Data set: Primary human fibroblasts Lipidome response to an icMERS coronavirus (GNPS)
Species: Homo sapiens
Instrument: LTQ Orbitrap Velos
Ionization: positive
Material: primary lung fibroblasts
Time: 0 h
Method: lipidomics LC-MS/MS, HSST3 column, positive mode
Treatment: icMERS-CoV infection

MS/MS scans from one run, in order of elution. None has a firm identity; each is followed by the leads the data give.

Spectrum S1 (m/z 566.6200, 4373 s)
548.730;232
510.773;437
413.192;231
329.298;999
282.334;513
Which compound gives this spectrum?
The ion is C38H80NO+. A better scan would help confirm this.

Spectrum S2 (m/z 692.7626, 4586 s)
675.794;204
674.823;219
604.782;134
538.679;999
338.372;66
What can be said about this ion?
Reads as inorganic or metal-containing ion. (p = 0.80)

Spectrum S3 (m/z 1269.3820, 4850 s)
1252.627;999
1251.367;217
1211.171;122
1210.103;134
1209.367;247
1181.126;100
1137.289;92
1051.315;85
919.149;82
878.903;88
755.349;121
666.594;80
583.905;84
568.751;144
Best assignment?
Precursor loses H2O to 1251.367, C2H4O2 to 1209.367.

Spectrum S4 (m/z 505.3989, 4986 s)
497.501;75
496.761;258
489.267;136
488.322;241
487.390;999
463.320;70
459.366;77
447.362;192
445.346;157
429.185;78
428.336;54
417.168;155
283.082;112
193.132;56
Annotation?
Ion formula probably C30H53N2O4+.

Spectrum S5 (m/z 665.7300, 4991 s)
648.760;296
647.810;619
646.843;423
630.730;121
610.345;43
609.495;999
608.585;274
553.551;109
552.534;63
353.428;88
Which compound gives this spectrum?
Reads as inorganic or metal-containing ion. A better scan would help confirm this. (p = 0.76)

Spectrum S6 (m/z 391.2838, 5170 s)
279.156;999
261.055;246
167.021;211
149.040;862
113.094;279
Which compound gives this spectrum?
Ion formula probably C24H39O4+. (p = 0.66).
Chance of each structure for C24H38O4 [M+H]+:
Bis(2-ethylhexyl) terephthalate, CCCCC(CC)COC(=O)c1ccc(C(=O)OCC(CC)CCCC)cc1 (44%)
none of these (56%)
Peak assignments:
279.156 = C16H23O4+

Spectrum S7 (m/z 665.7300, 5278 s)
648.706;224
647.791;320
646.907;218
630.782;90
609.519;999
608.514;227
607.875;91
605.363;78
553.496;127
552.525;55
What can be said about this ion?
Reads as inorganic or metal-containing ion. A better scan would help confirm this. (p = 0.74)
